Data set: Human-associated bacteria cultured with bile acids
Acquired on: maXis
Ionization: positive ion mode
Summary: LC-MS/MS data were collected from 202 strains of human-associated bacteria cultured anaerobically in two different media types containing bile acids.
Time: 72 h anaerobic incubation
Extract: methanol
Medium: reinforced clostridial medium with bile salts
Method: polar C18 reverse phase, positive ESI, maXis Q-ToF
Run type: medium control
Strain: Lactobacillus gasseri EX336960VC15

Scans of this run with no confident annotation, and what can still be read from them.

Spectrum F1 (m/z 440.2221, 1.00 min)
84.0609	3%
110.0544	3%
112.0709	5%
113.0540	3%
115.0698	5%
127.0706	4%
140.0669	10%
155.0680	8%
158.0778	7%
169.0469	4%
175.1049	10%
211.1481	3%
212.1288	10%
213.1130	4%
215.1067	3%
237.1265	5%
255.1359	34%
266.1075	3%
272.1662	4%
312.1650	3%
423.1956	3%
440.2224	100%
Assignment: No confident match or formula.

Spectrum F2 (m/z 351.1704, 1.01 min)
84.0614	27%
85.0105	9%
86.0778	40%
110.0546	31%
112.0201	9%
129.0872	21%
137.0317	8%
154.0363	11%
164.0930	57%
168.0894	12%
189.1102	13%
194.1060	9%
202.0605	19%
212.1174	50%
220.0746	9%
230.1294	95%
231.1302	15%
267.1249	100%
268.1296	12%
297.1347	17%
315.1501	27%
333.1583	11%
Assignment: Losses from the precursor: H2O to 333.1583, 2 H2O to 315.1501.

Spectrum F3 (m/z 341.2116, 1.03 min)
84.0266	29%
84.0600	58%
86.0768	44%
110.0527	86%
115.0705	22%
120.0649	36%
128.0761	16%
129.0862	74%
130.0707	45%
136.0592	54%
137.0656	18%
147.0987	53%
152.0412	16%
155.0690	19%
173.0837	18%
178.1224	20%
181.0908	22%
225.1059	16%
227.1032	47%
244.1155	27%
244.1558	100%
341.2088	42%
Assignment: Fragments with one fitting formula: 120.0649 C4H10NO3+.

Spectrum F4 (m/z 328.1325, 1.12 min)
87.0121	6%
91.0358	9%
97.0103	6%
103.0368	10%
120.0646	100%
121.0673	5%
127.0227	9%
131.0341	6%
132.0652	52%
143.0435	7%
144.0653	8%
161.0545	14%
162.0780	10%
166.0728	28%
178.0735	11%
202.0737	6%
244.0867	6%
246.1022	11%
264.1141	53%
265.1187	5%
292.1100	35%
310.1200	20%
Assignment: Losses from the precursor: 2 H2O to 292.1100. Candidate ion formulas, none certain: C14H22N3O4S+ 0.51. Top candidate: [M+H]+ of C14H21N3O4S. Under C14H22N3O4S+: assigned ions: 292.1100 C14H18N3O2S+, 144.0653 C6H10NO3+, 132.0652 C5H10NO3+, 131.0341 C5H7O4+, 120.0646 C4H10NO3+, 97.0103 C5H5S+.

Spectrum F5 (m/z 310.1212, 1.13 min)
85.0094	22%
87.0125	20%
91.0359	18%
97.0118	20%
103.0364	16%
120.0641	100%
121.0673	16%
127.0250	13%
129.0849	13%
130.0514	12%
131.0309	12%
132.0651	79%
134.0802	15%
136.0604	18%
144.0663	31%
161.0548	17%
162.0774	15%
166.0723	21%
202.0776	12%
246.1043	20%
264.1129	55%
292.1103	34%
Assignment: Losses from the precursor: H2O to 292.1103, CH2O2 + H2O to 246.1043. Fragments with one fitting formula: 144.0663 C6H10NO3+, 132.0651 C5H10NO3+.

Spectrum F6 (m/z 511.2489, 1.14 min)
120.0656	8% <C4H10NO3+>
127.0711	100%
128.0746	15%
155.0676	58%
156.0676	9%
164.0933	8% <C7H10N5+>
171.0627	11%
187.0956	46% <C9H15O4+>
211.0950	7%
212.1206	9%
228.0881	10% <C11H10N5O+>
230.1271	10%
244.1229	12%
250.1112	13% <C16H14N2O+•>
268.1200	14% <C14H14N5O+>
297.1483	6%
325.1448	12%
357.1693	35%
425.1972	11%
454.2261	16%
455.2234	14% <C19H31N6O7+ (loss of C3H4O)>
511.2479	17% <C22H35N6O8+ precursor>
Assignment: Best ion formula, uncertain: C22H35N6O8+. This scan alone may not settle the call. Estimated probability 0.85.

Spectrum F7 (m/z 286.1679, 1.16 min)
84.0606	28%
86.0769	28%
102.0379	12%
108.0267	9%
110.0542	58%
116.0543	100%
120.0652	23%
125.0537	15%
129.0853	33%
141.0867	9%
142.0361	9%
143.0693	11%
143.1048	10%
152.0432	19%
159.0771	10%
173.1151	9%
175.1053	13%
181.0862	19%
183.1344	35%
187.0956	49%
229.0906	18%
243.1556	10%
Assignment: No confident match or formula.

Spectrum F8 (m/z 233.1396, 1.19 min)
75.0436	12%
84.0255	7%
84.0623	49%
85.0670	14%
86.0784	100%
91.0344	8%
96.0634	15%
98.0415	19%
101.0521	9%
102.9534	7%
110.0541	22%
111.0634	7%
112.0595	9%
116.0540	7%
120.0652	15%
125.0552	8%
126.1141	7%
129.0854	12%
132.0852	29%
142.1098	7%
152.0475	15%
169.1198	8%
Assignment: Best ion formula, uncertain: C12H17N4O+. This ion alone may not settle the call. Some main peaks are unassigned, so the spectrum may be mixed.

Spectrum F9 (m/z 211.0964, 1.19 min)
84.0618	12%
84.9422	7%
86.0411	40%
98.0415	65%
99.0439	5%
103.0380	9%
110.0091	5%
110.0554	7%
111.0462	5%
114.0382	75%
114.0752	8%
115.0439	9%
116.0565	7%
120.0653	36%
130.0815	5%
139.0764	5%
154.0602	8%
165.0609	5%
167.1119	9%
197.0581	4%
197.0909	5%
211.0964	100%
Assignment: Fragments with one fitting formula: 103.0380 C4H7O3+.

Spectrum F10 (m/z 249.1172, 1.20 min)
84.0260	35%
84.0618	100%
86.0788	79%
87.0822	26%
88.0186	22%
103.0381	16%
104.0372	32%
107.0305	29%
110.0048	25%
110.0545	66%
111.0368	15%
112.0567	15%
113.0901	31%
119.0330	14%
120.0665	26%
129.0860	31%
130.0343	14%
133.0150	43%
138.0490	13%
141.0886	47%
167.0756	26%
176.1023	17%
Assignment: Unassigned.

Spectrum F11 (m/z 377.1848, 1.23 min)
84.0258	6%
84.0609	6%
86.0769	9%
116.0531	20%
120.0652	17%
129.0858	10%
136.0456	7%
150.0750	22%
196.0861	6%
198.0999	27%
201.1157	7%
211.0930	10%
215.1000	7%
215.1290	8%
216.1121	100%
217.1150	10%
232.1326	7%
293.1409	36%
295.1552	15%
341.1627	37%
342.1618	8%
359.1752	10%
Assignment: Losses from the precursor: 2 H2O to 341.1627. Fragments with one fitting formula: 120.0652 C4H10NO3+. Candidate ion formulas, none certain: C15H29N4O5S+ 0.13.

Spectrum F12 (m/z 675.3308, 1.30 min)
129.0837	5%
199.0961	3% <C10H15O4+>
201.1120	4% <C10H17O4+>
226.1105	3% <C14H14N2O+•>
241.1218	15% <C16H17O2+>
243.1222	3% <C12H19O5+>
269.1227	4% <C10H21O8+>
284.1508	3%
286.1395	6%
334.0757	3%
484.2375	3%
500.2766	4% <C25H36N6O5+•>
511.2479	5%
529.2599	6%
546.2976	8%
547.2992	5%
587.2285	5% <C23H35N6O12+ (loss of C4H12N2)>
589.2397	6%
618.3069	3% <C25H44N7O11+ (loss of C2H3NO)>
658.2963	11%
659.3036	3%
675.3307	100% <C27H47N8O12+ precursor>
Assignment: Likely formula C27H46N8O12 ([M+H]+, ion C27H47N8O12+). This scan alone may not settle the call. Estimated probability 0.82.
Structure candidates for C27H46N8O12 [M+H]+, most likely first: 13% CC(C)CC(NC(=O)C(CCC(=O)O)NC(=O)C(N)CCCN=C(N)N)C(=O)NC(CCC(=O)O)C(=O)NC(CCC(=O)O)C(=O)O; 4% CCC(C)C(NC(=O)C(CCC(=O)O)NC(=O)C(N)CCCNC(=N)N)C(=O)NC(CCC(=O)O)C(=O)NC(CCC(=O)O)C(=O)O (in silico); 83% none of these

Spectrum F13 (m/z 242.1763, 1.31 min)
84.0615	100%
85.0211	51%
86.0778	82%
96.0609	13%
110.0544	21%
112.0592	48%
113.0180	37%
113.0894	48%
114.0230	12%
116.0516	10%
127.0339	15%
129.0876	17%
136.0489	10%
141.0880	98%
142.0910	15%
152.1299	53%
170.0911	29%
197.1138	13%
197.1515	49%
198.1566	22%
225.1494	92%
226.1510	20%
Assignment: Best ion formula, uncertain: C13H24NO3+. Some main peaks are unassigned, so the spectrum may be mixed.

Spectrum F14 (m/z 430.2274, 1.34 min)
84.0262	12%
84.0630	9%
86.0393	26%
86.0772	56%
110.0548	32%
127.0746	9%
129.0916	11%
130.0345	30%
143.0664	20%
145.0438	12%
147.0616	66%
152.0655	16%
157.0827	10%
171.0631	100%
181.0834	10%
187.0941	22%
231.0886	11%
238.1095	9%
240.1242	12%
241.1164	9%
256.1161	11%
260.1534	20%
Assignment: Best ion formula, uncertain: C18H32N5O7+. This scan alone may not settle the call.

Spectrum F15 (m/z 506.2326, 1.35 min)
84.0624	25%
116.0562	25%
129.0867	21%
132.0814	15% <C9H10N+>
148.0470	25%
150.0793	15% <C8H10N2O+•>
182.0735	15% <C13H10O+•>
201.1099	32%
209.0907	23%
215.1292	15% <C14H17NO+•>
216.1124	26% <C12H14N3O+>
230.1275	25% <C13H16N3O+>
240.1217	19% <C12H18NO4+>
270.0993	15% <C15H14N2O3+•>
272.1489	15% <C13H22NO5+>
279.1265	100% <C18H17NO2+•>
281.1423	18% <C18H19NO2+•>
307.1198	30%
309.1336	32% <C16H21O6+>
337.1347	28%
422.1860	24%
452.1920	22%
Assignment: Best ion formula, uncertain: C21H36N3O11+. This scan alone may not settle the call. Estimated probability 0.51.

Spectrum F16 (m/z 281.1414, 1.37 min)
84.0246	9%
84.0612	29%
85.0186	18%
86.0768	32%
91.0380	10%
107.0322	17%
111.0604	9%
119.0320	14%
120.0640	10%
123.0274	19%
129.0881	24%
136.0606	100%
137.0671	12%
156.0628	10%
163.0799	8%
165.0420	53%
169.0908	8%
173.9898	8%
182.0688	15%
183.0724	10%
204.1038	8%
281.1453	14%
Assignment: Fragments with one fitting formula: 91.0380 C3H7O3+.

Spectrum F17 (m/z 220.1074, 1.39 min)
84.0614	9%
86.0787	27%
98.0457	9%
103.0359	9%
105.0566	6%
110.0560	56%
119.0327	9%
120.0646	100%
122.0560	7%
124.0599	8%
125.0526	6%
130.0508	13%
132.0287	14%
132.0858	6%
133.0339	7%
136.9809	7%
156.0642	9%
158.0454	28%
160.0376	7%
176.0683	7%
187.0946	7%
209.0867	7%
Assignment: Not annotated.

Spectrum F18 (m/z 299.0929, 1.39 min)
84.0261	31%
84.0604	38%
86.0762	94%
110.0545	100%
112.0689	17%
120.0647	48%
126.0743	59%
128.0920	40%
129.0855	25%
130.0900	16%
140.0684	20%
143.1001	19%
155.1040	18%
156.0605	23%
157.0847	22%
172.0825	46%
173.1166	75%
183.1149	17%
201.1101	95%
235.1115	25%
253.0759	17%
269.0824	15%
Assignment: Losses from the precursor: CH2O to 269.0824.

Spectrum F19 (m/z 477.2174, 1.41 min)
84.0250	23%
102.0357	30%
129.0849	33%
140.0549	23% <C3H10NO5+>
143.1021	14%
150.0410	15%
159.0623	14%
168.0574	15% <C12H8O+•>
175.1020	20%
183.0997	39% <C8H13N3O2+•>
185.0796	36% <C7H11N3O3+•>
187.0593	13% <C8H11O5+>
201.1105	18%
203.0919	100%
204.0898	22% <C11H12N2O2+•>
226.1043	14% <C6H16N3O6+>
229.1073	85%
231.0863	76%
232.0932	22% <C8H14N3O5+>
241.0715	42%
249.0862	13% <C12H13N2O4+>
259.0829	14% <C12H11N4O3+>
Assignment: Likely formula C19H32N4O10 ([M+H]+, ion C19H33N4O10+). This scan alone may not settle the call. Estimated probability 0.86.
Structure candidates for C19H32N4O10 [M+H]+, most likely first: 12% CC(C)C(NC(=O)C(CCC(=O)O)NC(=O)C(CCC(=O)O)NC(=O)C(N)C(C)O)C(=O)O (in silico); 88% none of these

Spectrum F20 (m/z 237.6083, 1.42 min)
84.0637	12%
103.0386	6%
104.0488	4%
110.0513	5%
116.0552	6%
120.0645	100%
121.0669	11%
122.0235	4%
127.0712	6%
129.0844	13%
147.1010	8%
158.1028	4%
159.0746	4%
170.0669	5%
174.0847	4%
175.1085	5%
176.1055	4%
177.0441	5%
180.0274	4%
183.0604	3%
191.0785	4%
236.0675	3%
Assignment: No annotation.

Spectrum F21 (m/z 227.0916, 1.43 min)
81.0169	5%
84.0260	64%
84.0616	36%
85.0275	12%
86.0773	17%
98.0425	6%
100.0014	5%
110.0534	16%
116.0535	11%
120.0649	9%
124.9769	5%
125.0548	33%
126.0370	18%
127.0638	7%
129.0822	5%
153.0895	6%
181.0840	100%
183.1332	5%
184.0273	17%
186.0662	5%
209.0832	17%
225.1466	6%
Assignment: Best ion formula, uncertain: C11H15O5+. The call may need more than this one scan. Some main peaks are unassigned, so the spectrum may be mixed.

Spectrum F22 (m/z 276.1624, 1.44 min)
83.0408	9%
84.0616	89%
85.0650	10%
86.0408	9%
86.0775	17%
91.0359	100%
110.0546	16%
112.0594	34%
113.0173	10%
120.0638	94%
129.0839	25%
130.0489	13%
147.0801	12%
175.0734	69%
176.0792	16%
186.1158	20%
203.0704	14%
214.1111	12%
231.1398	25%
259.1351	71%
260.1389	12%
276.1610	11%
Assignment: Losses from the precursor: NH3 to 259.1351, CH3NO to 231.1398.
